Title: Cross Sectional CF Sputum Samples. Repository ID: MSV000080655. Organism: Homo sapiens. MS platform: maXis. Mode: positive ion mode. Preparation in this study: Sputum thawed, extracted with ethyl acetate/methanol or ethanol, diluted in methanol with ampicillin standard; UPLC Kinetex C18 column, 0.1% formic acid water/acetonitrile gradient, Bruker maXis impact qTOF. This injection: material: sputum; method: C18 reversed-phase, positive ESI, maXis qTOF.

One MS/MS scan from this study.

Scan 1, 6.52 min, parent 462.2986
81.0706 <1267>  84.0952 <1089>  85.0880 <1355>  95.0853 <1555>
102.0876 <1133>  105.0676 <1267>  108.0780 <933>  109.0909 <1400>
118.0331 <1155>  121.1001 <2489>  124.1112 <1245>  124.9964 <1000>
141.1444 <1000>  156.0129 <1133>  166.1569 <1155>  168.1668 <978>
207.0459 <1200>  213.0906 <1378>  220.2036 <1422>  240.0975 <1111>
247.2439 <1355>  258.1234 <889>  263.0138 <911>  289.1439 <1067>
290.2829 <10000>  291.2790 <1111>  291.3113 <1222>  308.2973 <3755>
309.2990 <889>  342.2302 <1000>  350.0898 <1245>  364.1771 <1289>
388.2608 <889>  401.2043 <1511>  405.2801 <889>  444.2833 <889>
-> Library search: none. No formula scored well. By mass alone: 95.0853 C7H11+, 81.0706 C6H9+.
